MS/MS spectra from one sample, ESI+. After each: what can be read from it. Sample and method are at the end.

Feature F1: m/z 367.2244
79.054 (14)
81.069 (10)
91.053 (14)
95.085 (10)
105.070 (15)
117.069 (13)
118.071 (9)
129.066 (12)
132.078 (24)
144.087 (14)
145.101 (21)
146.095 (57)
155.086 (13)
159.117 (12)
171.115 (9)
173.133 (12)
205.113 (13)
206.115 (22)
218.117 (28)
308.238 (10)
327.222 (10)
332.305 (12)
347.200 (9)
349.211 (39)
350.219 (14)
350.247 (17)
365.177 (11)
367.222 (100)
Low-mass fragments fit 159.117 C12H15+, 155.086 C12H11+, 145.101 C11H13+, 105.070 C8H9+, 81.069 C6H9+, 79.054 C6H7+. RT 6.1 min.

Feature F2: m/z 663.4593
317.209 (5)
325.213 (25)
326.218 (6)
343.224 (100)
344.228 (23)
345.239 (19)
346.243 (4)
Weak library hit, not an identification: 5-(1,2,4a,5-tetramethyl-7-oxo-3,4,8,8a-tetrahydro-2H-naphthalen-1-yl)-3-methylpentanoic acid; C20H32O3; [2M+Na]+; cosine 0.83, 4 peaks. RT 6.2 min.

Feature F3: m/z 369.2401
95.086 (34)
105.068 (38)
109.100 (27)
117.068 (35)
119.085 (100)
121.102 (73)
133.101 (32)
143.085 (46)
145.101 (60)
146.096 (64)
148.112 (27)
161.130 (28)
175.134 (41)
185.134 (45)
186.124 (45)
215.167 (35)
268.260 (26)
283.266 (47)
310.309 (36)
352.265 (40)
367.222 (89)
Ion formula probably C22H34NaO3+. RT 6.2 min.

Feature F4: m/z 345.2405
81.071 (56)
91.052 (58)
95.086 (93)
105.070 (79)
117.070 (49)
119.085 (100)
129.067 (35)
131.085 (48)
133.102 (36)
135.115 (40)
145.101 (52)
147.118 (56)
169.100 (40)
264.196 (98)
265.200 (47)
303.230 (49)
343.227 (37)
Ion formula probably C20H34NaO3+. Confidence 0.76. RT 6.2 min.
Peak assignments: 303.230 C18H32NaO2+ loss of C2H2O | 147.118 C11H15+ loss of C9H19NaO3 | 145.101 C11H13+ | 131.085 C10H11+ | 119.085 C9H11+ | 117.070 C9H9+ | 105.070 C8H9+ | 95.086 C7H11+ | 81.071 C6H9+

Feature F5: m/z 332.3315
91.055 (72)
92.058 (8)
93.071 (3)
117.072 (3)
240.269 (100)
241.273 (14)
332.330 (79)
[M]+ of C23H42N; a weak lead is Benzyl-dimethyl-tetradecylammonium, CCCCCCCCCCCCCC[N+](C)(C)Cc1ccccc1 or something close to it. The call may need more than this one scan. Confidence 0.62. RT 6.2 min.
Peak assignments: 332.330 precursor | 240.269 C16H34N+ loss of C7H8 | 91.055 C7H7+
Ranked candidates for C23H42N [M]+: 0.62 Benzyl-dimethyl-tetradecylammonium, CCCCCCCCCCCCCC[N+](C)(C)Cc1ccccc1 | 0.38 something else

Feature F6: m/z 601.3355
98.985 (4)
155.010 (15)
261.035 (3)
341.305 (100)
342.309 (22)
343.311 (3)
Likely the lipid LPI 18:0 (C27H53O12P, [M+H]+). Confidence 0.78. RT 6.4 min.
Peak assignments: 341.305 C21H41O3+ | 155.010 C3H8O5P+ | 98.985 H4O4P+

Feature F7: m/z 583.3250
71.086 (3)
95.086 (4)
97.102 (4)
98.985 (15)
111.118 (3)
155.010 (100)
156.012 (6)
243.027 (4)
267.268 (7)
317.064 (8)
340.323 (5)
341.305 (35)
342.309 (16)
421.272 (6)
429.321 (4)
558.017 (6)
Likely the lipid LPI 18:0 (C27H53O12P, [M+H-H2O]+). Confidence 0.76. RT 6.4 min.
Peak assignments: 421.272 C21H42O6P+ loss of C6H10O5 | 341.305 C21H41O3+ | 317.064 C9H18O10P+ | 267.268 C18H35O+ | 155.010 C3H8O5P+ | 98.985 H4O4P+

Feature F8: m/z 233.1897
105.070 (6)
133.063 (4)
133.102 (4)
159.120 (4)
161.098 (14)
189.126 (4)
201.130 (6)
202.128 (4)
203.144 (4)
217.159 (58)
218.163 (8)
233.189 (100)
Ion formula probably C16H25O+. The call may need more than this one scan. Confidence 0.81. RT 6.4 min.
Peak assignments: 233.189 precursor | 217.159 C15H21O+ loss of CH4 | 105.070 C8H9+ loss of C8H16O

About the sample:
Organism or sample type: Homo sapiens
Mass spectrometer: maXis
Study design: Human plasma from a cohort with HIV, AIDS and depression, plus healthy participants, was profiled to test a low-biomass untargeted metabolomics protocol. Groups are defined by health status, and extraction blanks are included.
Clinical group: AIDS
Method: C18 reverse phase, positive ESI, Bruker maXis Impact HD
Material: blood plasma
Extract: ethanol-water (9:1)
Title: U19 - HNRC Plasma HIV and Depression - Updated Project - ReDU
